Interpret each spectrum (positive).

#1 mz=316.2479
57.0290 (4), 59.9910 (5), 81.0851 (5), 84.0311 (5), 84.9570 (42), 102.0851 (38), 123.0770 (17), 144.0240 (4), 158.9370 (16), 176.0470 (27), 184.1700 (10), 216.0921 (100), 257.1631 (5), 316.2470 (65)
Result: The ion is C17H34NO4+. A better scan would help confirm this. Much of the strong signal is not assigned to this ion. RT 9.9 min.

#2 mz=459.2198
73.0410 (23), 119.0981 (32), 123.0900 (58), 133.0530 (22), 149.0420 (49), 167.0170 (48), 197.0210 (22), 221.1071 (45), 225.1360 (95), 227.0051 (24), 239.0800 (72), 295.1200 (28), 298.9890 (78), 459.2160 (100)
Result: Likely siloxane background ion. A better scan would help confirm this. Confidence 0.86. RT 9.9 min.

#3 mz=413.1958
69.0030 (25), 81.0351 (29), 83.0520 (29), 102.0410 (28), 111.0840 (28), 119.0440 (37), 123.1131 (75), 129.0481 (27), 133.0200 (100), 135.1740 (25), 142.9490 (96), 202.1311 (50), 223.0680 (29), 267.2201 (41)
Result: The ion is C24H29O6+. Another ion of the same compound would help confirm this. Much of the strong signal is not assigned to this ion. RT 9.9 min.

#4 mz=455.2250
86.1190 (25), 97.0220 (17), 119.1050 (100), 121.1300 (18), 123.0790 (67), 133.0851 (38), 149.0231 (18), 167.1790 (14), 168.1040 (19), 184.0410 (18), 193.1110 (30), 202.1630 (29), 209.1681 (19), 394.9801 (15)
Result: Formula: undetermined. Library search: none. RT 9.9 min.

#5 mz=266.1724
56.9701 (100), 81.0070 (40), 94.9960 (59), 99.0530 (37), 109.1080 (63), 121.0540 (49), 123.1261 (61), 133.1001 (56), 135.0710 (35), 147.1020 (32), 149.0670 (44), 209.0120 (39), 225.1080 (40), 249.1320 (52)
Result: Formula: undetermined. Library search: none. RT 9.9 min.

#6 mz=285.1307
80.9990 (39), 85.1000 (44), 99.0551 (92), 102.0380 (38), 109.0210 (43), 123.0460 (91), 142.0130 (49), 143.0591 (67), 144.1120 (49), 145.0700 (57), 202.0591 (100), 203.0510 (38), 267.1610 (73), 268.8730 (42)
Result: Neutral losses: C2H8NO4P to 144.1120. Formula: undetermined. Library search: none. RT 10.0 min.

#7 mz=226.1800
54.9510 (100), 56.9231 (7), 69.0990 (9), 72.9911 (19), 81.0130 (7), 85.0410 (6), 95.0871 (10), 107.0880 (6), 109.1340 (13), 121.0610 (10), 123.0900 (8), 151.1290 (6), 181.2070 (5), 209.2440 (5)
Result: The ion is C13H24NO2+. A better scan would help confirm this. Much of the strong signal is not assigned to this ion. RT 10.0 min.

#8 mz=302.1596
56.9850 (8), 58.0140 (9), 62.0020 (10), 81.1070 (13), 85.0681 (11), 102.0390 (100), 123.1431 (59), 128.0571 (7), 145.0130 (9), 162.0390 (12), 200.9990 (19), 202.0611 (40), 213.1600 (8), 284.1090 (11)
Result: The ion is C14H24NO6+. A better scan would help confirm this. Much of the strong signal is not assigned to this ion. RT 10.0 min.

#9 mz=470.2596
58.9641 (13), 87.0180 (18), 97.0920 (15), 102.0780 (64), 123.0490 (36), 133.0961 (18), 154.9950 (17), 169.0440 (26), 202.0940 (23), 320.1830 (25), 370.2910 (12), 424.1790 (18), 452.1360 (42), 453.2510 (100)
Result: Formula: undetermined. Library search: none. RT 10.0 min.

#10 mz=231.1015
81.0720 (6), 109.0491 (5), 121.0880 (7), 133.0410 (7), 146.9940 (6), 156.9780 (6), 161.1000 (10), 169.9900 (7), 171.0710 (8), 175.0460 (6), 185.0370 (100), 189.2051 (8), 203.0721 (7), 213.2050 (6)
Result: The ion is C14H15O3+. A better scan would help confirm this. Much of the strong signal is not assigned to this ion. RT 10.0 min.

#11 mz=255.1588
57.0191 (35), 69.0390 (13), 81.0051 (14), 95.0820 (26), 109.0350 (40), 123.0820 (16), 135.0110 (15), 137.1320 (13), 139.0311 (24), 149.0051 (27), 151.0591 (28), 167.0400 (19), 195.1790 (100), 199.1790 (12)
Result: The ion is C14H23O4+. A better scan would help confirm this. Much of the strong signal is not assigned to this ion. RT 10.0 min.

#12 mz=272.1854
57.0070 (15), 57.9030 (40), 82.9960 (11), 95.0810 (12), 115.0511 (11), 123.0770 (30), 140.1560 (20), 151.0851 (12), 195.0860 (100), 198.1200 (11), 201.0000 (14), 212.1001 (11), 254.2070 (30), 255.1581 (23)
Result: Ion formula probably C14H26NO4+. Much of the strong signal is not assigned to this ion. RT 10.0 min.

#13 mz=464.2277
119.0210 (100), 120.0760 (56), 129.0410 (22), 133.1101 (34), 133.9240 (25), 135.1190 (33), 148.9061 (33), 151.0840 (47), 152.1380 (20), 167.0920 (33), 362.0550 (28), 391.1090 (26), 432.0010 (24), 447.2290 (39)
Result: Ion formula probably C24H34NO8+. Much of the strong signal is not assigned to this ion. RT 10.0 min.

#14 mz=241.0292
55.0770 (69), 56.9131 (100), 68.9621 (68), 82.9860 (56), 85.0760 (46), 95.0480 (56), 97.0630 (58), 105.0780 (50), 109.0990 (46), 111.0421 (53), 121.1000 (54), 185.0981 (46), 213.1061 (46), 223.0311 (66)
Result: Formula: undetermined. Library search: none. RT 10.0 min.

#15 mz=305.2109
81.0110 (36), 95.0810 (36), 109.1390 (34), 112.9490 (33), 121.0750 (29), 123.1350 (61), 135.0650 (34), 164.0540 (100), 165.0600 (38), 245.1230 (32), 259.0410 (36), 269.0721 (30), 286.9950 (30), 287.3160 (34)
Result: Formula: undetermined. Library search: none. RT 10.0 min.

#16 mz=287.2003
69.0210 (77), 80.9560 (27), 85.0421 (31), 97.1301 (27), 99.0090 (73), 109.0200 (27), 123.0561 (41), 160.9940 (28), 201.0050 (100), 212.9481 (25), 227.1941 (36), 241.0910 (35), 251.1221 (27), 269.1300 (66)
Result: Formula: undetermined. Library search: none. RT 10.0 min.

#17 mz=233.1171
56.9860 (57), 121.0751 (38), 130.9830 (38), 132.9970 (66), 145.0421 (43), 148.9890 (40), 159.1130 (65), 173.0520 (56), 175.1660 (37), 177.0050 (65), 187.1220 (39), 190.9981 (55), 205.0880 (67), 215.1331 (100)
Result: Ion formula probably C14H17O3+. Another ion of the same compound would help confirm this. Much of the strong signal is not assigned to this ion. RT 10.0 min.

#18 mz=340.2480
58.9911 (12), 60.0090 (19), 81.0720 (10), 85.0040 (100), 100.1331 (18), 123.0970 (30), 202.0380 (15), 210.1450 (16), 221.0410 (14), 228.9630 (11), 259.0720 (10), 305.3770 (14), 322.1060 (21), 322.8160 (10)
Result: Formula: undetermined. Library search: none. RT 10.1 min.

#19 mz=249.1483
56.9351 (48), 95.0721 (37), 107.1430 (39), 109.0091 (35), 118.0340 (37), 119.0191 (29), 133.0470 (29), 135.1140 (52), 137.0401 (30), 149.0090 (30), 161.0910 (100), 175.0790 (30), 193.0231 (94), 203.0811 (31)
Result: Formula: undetermined. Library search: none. RT 10.1 min.

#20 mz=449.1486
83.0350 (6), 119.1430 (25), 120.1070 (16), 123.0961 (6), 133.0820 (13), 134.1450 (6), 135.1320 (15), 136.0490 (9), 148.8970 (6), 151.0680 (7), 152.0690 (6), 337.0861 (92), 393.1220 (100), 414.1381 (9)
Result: Formula: undetermined. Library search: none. RT 10.1 min.

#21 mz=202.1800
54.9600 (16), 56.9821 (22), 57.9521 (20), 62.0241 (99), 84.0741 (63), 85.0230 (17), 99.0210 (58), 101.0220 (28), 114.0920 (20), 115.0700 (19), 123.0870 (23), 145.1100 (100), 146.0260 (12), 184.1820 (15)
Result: C11H24NO2+; most likely C11H23NO2 as [M+H]+. No structure assigned. RT 10.1 min.

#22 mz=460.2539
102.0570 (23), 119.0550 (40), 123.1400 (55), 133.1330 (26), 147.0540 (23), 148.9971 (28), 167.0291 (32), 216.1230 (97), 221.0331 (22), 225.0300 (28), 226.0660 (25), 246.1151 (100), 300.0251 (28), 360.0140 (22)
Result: Formula: undetermined. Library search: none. RT 10.1 min.

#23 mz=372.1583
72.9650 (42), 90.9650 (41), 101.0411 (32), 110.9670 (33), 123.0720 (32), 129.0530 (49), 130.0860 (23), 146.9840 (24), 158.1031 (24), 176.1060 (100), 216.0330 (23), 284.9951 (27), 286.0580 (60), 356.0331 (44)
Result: The ion is C19H23ClN5O+. A better scan would help confirm this. RT 10.1 min.

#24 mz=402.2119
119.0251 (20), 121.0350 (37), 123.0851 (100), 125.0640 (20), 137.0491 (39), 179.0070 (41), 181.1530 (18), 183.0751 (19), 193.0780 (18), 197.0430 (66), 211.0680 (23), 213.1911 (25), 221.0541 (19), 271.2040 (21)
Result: Likely siloxane background ion. A better scan would help confirm this. Confidence 0.93. RT 10.1 min.

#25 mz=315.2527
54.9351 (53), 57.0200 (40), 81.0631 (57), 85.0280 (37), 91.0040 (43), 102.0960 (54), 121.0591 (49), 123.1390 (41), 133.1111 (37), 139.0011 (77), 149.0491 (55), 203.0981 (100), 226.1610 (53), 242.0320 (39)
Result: Formula: undetermined. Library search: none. RT 10.1 min.

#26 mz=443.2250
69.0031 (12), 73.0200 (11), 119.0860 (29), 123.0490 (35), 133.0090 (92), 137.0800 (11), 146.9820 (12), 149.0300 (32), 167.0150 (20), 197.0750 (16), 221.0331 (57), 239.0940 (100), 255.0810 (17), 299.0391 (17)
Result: Likely siloxane background ion. A better scan would help confirm this. Confidence 0.93. RT 10.1 min.

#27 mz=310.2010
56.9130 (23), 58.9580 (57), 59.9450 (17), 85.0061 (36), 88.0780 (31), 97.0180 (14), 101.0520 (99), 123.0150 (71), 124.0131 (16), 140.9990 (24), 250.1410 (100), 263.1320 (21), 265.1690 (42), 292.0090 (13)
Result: Ion formula probably C17H28NO4+. Much of the strong signal is not assigned to this ion. RT 10.1 min.

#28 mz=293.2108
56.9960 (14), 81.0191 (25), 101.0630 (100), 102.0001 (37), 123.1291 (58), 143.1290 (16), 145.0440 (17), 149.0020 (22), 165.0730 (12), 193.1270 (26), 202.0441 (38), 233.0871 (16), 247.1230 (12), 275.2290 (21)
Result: Formula: undetermined. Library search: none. RT 10.1 min.

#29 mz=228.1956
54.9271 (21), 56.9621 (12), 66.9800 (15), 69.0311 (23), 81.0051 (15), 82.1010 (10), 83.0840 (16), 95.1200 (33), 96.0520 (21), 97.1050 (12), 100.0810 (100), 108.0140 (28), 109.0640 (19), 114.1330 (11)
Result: Ion formula probably C13H26NO2+. Much of the strong signal is not assigned to this ion. RT 10.1 min.

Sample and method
Organism or sample type: Homo sapiens
Acquired on: Orbitrap Eclipse
Study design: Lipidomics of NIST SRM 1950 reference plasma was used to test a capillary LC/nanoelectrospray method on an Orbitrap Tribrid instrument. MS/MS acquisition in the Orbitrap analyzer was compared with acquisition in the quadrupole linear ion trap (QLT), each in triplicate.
Method: MS/MS in quadrupole linear ion trap
Material: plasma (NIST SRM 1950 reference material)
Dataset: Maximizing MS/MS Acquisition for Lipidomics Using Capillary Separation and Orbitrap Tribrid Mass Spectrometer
